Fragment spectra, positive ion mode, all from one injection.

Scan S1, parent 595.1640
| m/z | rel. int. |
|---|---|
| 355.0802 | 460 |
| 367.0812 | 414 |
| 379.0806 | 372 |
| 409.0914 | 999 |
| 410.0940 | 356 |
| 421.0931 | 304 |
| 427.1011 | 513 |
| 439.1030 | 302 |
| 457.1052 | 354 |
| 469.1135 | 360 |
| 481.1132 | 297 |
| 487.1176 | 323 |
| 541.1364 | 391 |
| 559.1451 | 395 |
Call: Ion formula probably C27H31O15+. A better scan would help confirm this. RT = 3.7 min

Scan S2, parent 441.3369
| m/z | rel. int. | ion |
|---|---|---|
| 81.0707 | 168 | C6H9+ |
| 95.0867 | 151 | C7H11+ |
| 109.1009 | 210 | C8H13+ |
| 121.1004 | 149 |  |
| 123.1167 | 148 | C9H15+ |
| 135.1172 | 145 | C10H15+ |
| 149.1321 | 417 | C11H17+ |
| 165.0907 | 999 | C10H13O2+ |
| 177.0909 | 203 | C11H13O2+ |
| 203.1090 | 138 |  |
| 205.1210 | 200 |  |
| 231.1381 | 180 | C15H19O2+ |
| 438.5050 | 546 |  |
| 439.5065 | 208 |  |
Call: C29H45O3+; most likely C29H44O3 as [M+H]+. No structure assigned. Estimated probability 0.71. RT = 9.6 min.
Ranked candidates for C29H44O3 [M+H]+: Vatiquinone, CC(C)=CCCC(C)=CCCC(C)=CCCC(C)(O)CCC1=C(C)C(=O)C(C)=C(C)C1=O: 0.47 | 13'-hydroxy-alpha-tocotrienol, CC(=CCCC(C)=CCCC(C)=CCCC1(C)CCc2c(C)c(O)c(C)c(C)c2O1)CO: 0.08 | CC(C)=CCCC(C)=CCCC(C)=CCCC1(C)CCc2c(CO)c(O)c(C)c(C)c2O1: 0.05 | other: 0.40

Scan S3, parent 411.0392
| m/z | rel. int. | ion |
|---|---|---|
| 270.0532 | 85 |  |
| 315.0508 | 173 | C16H11O7+ (loss of CH4O3S) |
| 316.0558 | 128 |  |
| 317.0618 | 45 |  |
| 331.0805 | 999 | C17H15O7+ (loss of SO3) |
| 332.0825 | 168 |  |
| 333.0857 | 52 |  |
Call: Tentatively Rhamnazin 3-O-sulfate, COc1cc(O)c2c(=O)c(OS(=O)(=O)O)c(-c3ccc(O)c(OC)c3)oc2c1 or a related isomer (C17H14O10S, [M+H]+). Estimated probability 0.51. RT = 4.3 min

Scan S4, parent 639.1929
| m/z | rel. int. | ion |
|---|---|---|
| 331.0808 | 999 | C17H15O7+ |
| 332.0854 | 203 |  |
| 493.1387 | 112 |  |
Call: Tentatively Tricin 7-rutinoside, COc1cc(-c2cc(=O)c3c(O)cc(OC4OC(COC5OC(C)C(O)C(O)C5O)C(O)C(O)C4O)cc3o2)cc(OC)c1O or a related isomer (C29H34O16, [M+H]+). Likely class: Flavonoids. Estimated probability 0.52. RT = 4.1 min.
Ranked candidates for C29H34O16 [M+H]+: Tricin 7-rutinoside, COc1cc(-c2cc(=O)c3c(O)cc(OC4OC(COC5OC(C)C(O)C(O)C5O)C(O)C(O)C4O)cc3o2)cc(OC)c1O: 0.34 | other: 0.66

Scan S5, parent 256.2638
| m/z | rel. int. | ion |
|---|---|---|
| 69.0694 | 22 | C5H9+ |
| 70.0657 | 83 | C4H8N+ |
| 83.0863 | 25 | C6H11+ |
| 84.0800 | 110 | C5H10N+ |
| 95.0858 | 28 | C7H11+ |
| 98.0970 | 33 | C6H12N+ |
| 210.2209 | 35 |  |
| 238.2519 | 169 |  |
| 256.2646 | 999 | precursor |
Call: C16H34NO+; most likely C16H33NO as [M+H]+. No structure assigned. Estimated probability 0.97. RT = 9.3 min

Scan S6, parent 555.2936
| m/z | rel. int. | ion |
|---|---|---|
| 98.9848 | 137 | H4O4P+ |
| 155.0102 | 999 | C3H8O5P+ |
| 156.0144 | 63 |  |
| 239.2349 | 134 |  |
| 313.2735 | 312 | C19H37O3+ |
| 314.2805 | 56 |  |
| 317.0653 | 100 | C9H18O10P+ |
| 393.2403 | 45 | C19H38O6P+ |
| 473.1984 | 46 |  |
Call: Likely the lipid LPI 16:0 (C25H49O12P, [M+H-H2O]+). Estimated probability 0.74. RT = 6.8 min

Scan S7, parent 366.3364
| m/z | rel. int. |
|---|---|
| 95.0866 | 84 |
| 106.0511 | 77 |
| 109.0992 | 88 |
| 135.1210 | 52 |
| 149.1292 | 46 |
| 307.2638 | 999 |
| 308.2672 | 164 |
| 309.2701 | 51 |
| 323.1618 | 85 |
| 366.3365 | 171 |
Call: Ion formula probably C21H45NNaO2+. This ion alone may not settle the call. RT = 7.5 min

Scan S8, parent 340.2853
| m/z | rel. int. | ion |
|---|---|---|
| 83.0866 | 96 | C6H11+ |
| 95.0860 | 121 | C7H11+ |
| 109.1013 | 136 | C8H13+ |
| 119.0856 | 85 | C9H11+ |
| 142.1590 | 405 | C9H20N+ |
| 147.1174 | 125 | C11H15+ |
| 154.1222 | 250 | C9H16NO+ |
| 172.1341 | 102 | C9H18NO2+ |
| 263.2368 | 87 | C18H31O+ (loss of C2H7NO2) |
| 280.2619 | 576 |  |
| 281.2681 | 110 |  |
| 298.2746 | 999 | C18H36NO2+ (loss of C2H2O) |
| 299.2758 | 124 |  |
| 340.2859 | 497 | precursor |
Call: C20H38NO3+; most likely C20H37NO3 as [M+H]+. No structure assigned. Likely class: Fatty Acyls. Estimated probability 0.78. RT = 8.0 min

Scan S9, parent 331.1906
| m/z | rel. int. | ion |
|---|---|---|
| 143.0853 | 102 | C11H11+ |
| 149.0592 | 131 | C9H9O2+ |
| 155.0892 | 76 |  |
| 157.0969 | 77 |  |
| 169.1032 | 75 |  |
| 183.1158 | 85 |  |
| 185.1326 | 142 | C14H17+ |
| 197.1345 | 74 |  |
| 201.1295 | 81 |  |
| 227.1439 | 101 | C16H19O+ |
| 267.1764 | 87 |  |
| 269.1904 | 999 | C19H25O+ (loss of CH2O3) |
| 270.1919 | 126 |  |
| 295.1706 | 90 | C20H23O2+ (loss of 2 H2O) |
Call: The ion is C20H27O4+. A better scan would help confirm this. Estimated probability 0.97. RT = 6.2 min

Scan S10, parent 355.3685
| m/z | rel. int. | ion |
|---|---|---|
| 189.0033 | 41 |  |
| 231.0902 | 46 |  |
| 251.2410 | 43 |  |
| 267.2725 | 77 |  |
| 279.2289 | 45 |  |
| 284.2964 | 74 | C18H38NO+ (loss of C4H9N) |
| 338.3416 | 999 | C22H44NO+ (loss of NH3) |
| 339.3461 | 195 |  |
| 353.1992 | 169 |  |
| 355.3694 | 157 | precursor |
Call: C22H47N2O+; most likely C22H46N2O as [M+H]+. No structure assigned. Estimated probability 0.87. RT = 7.6 min

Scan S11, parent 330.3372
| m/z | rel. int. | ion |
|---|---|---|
| 88.0760 | 43 | C4H10NO+ |
| 106.0869 | 81 | C4H12NO2+ |
| 149.0601 | 70 |  |
| 312.3279 | 165 | C20H42NO+ (loss of H2O) |
| 330.3375 | 999 | precursor |
Call: The ion is C20H44NO2+. Estimated probability 1.00. RT = 7.1 min.
Ranked candidates: eicosanoate, CCCCCCCCCCCCCCCCCCCC(=O)O as [M+NH4]+: 0.30 | N,N-dimethyl-Safingol, CCCCCCCCCCCCCCCC(O)C(CO)N(C)C as [M+H]+: 0.03 | other: 0.67

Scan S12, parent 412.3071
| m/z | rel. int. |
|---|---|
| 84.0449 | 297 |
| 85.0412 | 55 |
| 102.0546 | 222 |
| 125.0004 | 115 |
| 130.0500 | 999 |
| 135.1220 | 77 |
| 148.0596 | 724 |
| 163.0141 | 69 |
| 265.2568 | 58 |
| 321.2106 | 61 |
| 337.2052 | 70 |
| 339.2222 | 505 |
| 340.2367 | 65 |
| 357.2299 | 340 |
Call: Ion formula probably C23H42NO5+. A better scan would help confirm this. RT = 7.9 min

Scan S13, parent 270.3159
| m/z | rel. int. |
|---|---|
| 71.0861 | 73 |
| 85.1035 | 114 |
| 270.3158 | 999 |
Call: The ion is C18H40N+. RT = 7.9 min

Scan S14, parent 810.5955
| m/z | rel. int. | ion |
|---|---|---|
| 146.9813 | 126 | C2H5NaO4P+ |
| 184.0735 | 999 |  |
| 185.0767 | 55 |  |
| 625.5175 | 57 |  |
| 627.5278 | 48 |  |
| 749.5068 | 45 |  |
| 751.5266 | 66 | C41H77NaO8P+ (loss of C3H9N) |
| 808.5829 | 84 |  |
| 810.6002 | 104 | precursor |
Call: Ion formula probably C44H86NNaO8P+. A better scan would help confirm this. Estimated probability 0.82. RT = 9.6 min

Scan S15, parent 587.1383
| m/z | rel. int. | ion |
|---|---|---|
| 337.0717 | 128 | C19H13O6+ |
| 379.0818 | 129 | C21H15O7+ |
| 399.0335 | 107 | C17H12NaO10+ |
| 429.0471 | 140 | C20H13O11+ |
| 467.0969 | 149 |  |
| 471.0657 | 96 |  |
| 479.0997 | 121 | C25H19O10+ |
| 497.1059 | 201 | C23H22NaO11+ (loss of C3H6O3) |
| 509.1039 | 149 |  |
| 533.0997 | 114 |  |
| 551.1169 | 243 |  |
| 569.1284 | 707 | C26H26NaO13+ (loss of H2O) |
| 570.1279 | 262 |  |
| 587.1367 | 999 | precursor |
Call: [M+Na]+ of C26H28O14; probably Schaftoside, O=c1cc(-c2ccc(O)cc2)oc2c(C3OCC(O)C(O)C3O)c(O)c(C3OC(CO)C(O)C(O)C3O)c(O)c12 or a near isomer. Estimated probability 0.75. RT = 3.6 min.
Ranked candidates for C26H28O14 [M+Na]+: Schaftoside, O=c1cc(-c2ccc(O)cc2)oc2c(C3OCC(O)C(O)C3O)c(O)c(C3OC(CO)C(O)C(O)C3O)c(O)c12: 0.11 | Apigenin 6-C-glucoside 8-C-arabinoside, O=c1cc(-c2ccc(O)cc2)oc2c(C3OC(CO)C(O)C3O)c(O)c(C3OC(CO)C(O)C(O)C3O)c(O)c12: 0.06 | Isoschaftoside, O=c1cc(-c2ccc(O)cc2)oc2c(C3OC(CO)C(O)C(O)C3O)c(O)c(C3OCC(O)C(O)C3O)c(O)c12: 0.05 | other: 0.78

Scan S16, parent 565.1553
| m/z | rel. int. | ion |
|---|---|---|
| 295.0614 | 273 | C17H11O5+ |
| 325.0708 | 504 | C18H13O6+ |
| 337.0709 | 462 | C19H13O6+ |
| 349.0696 | 299 |  |
| 379.0811 | 999 |  |
| 391.0811 | 340 |  |
| 397.0913 | 490 | C21H17O8+ |
| 409.0912 | 451 |  |
| 427.1022 | 323 | C22H19O9+ |
| 433.0921 | 266 | C24H17O8+ |
| 445.1035 | 280 |  |
| 451.1036 | 265 | C24H19O9+ |
| 469.1130 | 275 | C24H21O10+ (loss of C2H8O4) |
| 511.1242 | 264 | C26H23O11+ (loss of 3 H2O) |
Call: The ion is C26H29O14+. Estimated probability 1.00. RT = 3.6 min

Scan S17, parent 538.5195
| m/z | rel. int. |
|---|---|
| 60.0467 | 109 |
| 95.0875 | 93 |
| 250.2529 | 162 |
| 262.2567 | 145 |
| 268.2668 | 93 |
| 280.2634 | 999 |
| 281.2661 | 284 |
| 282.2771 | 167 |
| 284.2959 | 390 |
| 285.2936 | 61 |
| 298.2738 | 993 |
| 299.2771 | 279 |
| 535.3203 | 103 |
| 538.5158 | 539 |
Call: Tentative formulas, best first: C34H68NO3+, score 0.80. If right, neutral C34H67NO3, [M+H]+. Assuming C34H68NO3+: fragments: 298.2738 C18H36NO2+, 284.2959 C18H38NO+, 280.2634 C18H34NO+, 250.2529 C17H32N+. RT = 9.6 min

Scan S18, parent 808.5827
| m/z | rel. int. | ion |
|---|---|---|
| 86.0975 | 62 | C5H12N+ |
| 146.9816 | 775 | C2H5NaO4P+ |
| 164.9925 | 77 | C2H7NaO5P+ |
| 184.0741 | 93 |  |
| 467.2533 | 54 | C23H41NaO6P+ |
| 603.5364 | 290 | C39H71O4+ |
| 604.5394 | 140 |  |
| 625.5182 | 563 |  |
| 626.5218 | 238 |  |
| 627.5299 | 83 |  |
| 749.5106 | 577 | C41H75NaO8P+ (loss of C3H9N) |
| 750.5128 | 266 |  |
| 751.5212 | 111 |  |
| 808.5829 | 999 | precursor |
Call: C44H84NNaO8P+; most likely C44H84NO8P as [M+Na]+. No structure assigned. Estimated probability 0.71. RT = 8.9 min

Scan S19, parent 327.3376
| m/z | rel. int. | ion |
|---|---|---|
| 72.0818 | 111 | C4H10N+ |
| 239.2364 | 77 | C16H31O+ (loss of C4H12N2) |
| 256.2639 | 93 | C16H34NO+ (loss of C4H9N) |
| 310.3111 | 999 | C20H40NO+ (loss of NH3) |
| 311.3130 | 189 |  |
| 327.3376 | 155 | precursor |
Call: C20H43N2O+; most likely C20H42N2O as [M+H]+. No structure assigned. Estimated probability 0.99. RT = 6.9 min.
Ranked candidates for C20H42N2O [M+H]+: palmitoylputrescine, CCCCCCCCCCCCCCCC(=O)NCCCCN: 0.30 | N-(2-aminoethyl)octadecanamide, CCCCCCCCCCCCCCCCCC(=O)NCCN: 0.04 | other: 0.66

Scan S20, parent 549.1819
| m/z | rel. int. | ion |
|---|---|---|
| 147.0443 | 42 | C9H7O2+ |
| 175.0378 | 221 |  |
| 207.0655 | 999 | C11H11O4+ |
| 208.0708 | 160 |  |
| 351.0922 | 53 | C13H19O11+ |
| 369.1159 | 60 |  |
Call: [M+H]+ of C23H32O15; probably Sibiricose A1, COc1cc(C=CC(=O)OCC2OC(OC3(CO)OC(CO)C(O)C3O)C(O)C(O)C2O)cc(OC)c1O or a near isomer. Likely class: Cinnamic acids and derivatives. Estimated probability 0.72. RT = 3.5 min.
Ranked candidates for C23H32O15 [M+H]+: Sibiricose A6, COc1cc(C=CC(=O)OC2C(O)C(CO)OC2(CO)OC2OC(CO)C(O)C(O)C2O)cc(OC)c1O: 0.30 | Sibiricose A1, COc1cc(C=CC(=O)OCC2OC(OC3(CO)OC(CO)C(O)C3O)C(O)C(O)C2O)cc(OC)c1O: 0.08 | other: 0.62

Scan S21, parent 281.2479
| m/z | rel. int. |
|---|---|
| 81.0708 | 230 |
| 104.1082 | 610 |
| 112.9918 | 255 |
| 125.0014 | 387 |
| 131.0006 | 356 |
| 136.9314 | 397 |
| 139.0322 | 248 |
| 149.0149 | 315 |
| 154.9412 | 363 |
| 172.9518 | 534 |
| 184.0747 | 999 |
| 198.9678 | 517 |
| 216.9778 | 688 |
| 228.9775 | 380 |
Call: Low-mass fragments fit 81.0708 C6H9+. RT = 7.2 min

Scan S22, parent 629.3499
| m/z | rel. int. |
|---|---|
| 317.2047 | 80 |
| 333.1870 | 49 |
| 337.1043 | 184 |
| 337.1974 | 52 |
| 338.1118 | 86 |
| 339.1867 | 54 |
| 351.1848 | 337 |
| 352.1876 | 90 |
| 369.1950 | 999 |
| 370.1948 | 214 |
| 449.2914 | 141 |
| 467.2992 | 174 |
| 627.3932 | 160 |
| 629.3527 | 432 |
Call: Ion formula probably C30H54NaO12+. A better scan would help confirm this. RT = 7.4 min

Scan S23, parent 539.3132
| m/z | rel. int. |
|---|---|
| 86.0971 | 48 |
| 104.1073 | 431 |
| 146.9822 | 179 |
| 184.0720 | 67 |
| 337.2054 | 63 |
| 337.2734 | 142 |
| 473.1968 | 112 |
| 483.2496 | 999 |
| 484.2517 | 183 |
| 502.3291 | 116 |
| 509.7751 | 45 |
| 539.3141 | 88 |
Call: Precursor loses C4H8 to 483.2496. Low-mass fragments fit 104.1073 C5H14NO+. Commonly read as 104.1073 (choline), though other structures fit. RT = 6.8 min

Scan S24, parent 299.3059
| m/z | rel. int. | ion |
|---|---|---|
| 72.0814 | 245 | C4H10N+ |
| 95.0865 | 150 | C7H11+ |
| 107.0901 | 130 |  |
| 119.0838 | 73 |  |
| 133.1002 | 55 |  |
| 135.0805 | 67 |  |
| 211.2070 | 106 | C14H27O+ (loss of C4H12N2) |
| 228.2310 | 161 |  |
| 282.2790 | 999 | C18H36NO+ (loss of NH3) |
| 283.2784 | 205 |  |
| 299.3065 | 153 | precursor |
Call: Tentatively N-(2-aminoethyl)hexadecanamide, CCCCCCCCCCCCCCCC(=O)NCCN or a related isomer (C18H38N2O, [M+H]+). Estimated probability 0.54. RT = 6.3 min.
Ranked candidates for C18H38N2O [M+H]+: N-(2-aminoethyl)hexadecanamide, CCCCCCCCCCCCCCCC(=O)NCCN: 0.54 | other: 0.46

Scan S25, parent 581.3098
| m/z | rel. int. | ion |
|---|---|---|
| 98.9845 | 119 | H4O4P+ |
| 109.1016 | 41 | C8H13+ |
| 121.1013 | 95 | C9H13+ |
| 135.1164 | 92 | C10H15+ |
| 155.0105 | 999 | C3H8O5P+ |
| 173.0195 | 44 |  |
| 247.2424 | 66 | C18H31+ |
| 265.2542 | 210 | C18H33O+ |
| 266.2484 | 46 |  |
| 317.0602 | 80 |  |
| 339.2899 | 337 | C21H39O3+ |
| 340.2932 | 138 |  |
| 427.3073 | 40 | C24H43O6+ |
Call: A weak lead: LPI 18:1, C27H51O12P, [M+H-H2O]+. Estimated probability 0.54. RT = 7.0 min

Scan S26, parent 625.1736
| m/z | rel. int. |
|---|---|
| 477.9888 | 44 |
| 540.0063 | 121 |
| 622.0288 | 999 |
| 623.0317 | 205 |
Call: The ion is C28H33O16+. Some main peaks are unassigned, so the spectrum may be mixed. RT = 3.8 min

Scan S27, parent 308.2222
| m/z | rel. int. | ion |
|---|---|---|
| 122.0607 | 51 | C7H8NO+ |
| 136.0762 | 52 | C8H10NO+ |
| 179.1295 | 101 |  |
| 192.1360 | 30 |  |
| 262.2159 | 90 | C17H28NO+ (loss of CH2O2) |
| 290.2120 | 660 | C18H28NO2+ (loss of H2O) |
| 291.2155 | 140 |  |
| 308.2224 | 999 | precursor |
Call: The ion is C18H30NO3+. A better scan would help confirm this. Estimated probability 0.97. RT = 4.7 min

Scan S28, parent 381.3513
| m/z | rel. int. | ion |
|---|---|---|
| 95.0849 | 250 | C7H11+ |
| 109.0987 | 280 |  |
| 117.0690 | 278 |  |
| 131.0869 | 592 |  |
| 133.1037 | 517 |  |
| 135.1164 | 250 | C10H15+ |
| 137.1327 | 237 | C10H17+ |
| 145.1016 | 999 | C11H13+ |
| 147.1162 | 708 | C11H15+ |
| 149.1330 | 235 | C11H17+ |
| 159.1184 | 609 |  |
| 173.1315 | 416 |  |
| 233.2268 | 289 | C17H29+ |
| 381.3534 | 792 | precursor |
Call: C28H45+; most likely C28H48O2 as [M+H-2H2O]+. No structure assigned. Likely class: Steroids and steroid derivatives. A better scan would help confirm this. Estimated probability 0.76. RT = 9.5 min

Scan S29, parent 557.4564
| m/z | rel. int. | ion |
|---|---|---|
| 119.0844 | 92 |  |
| 145.1000 | 50 |  |
| 161.1328 | 71 | C12H17+ |
| 175.1488 | 87 | C13H19+ |
| 279.2333 | 95 | C18H31O2+ |
| 291.2326 | 50 | C19H31O2+ |
| 303.2325 | 75 | C20H31O2+ |
| 317.2437 | 51 |  |
| 415.3609 | 62 |  |
| 521.4379 | 104 | C36H57O2+ (loss of 2 H2O) |
| 522.4418 | 50 |  |
| 539.4464 | 140 | C36H59O3+ (loss of H2O) |
| 540.4460 | 76 |  |
| 557.4578 | 999 | precursor |
Call: Ion formula probably C36H61O4+. Estimated probability 0.81. RT = 7.1 min

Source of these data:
Source given for the study: food metagenome
Mass spectrometer: maXis
Sample: material: Rice_raw_brown; food category: food_source_plant; extract: ethanol-water (19:1); method: C18 reverse phase UHPLC, ESI positive, Bruker maXis impact HD; setting: solid material, frozen
Project: GFOP - Food - Beverage - Data set 1
Accession: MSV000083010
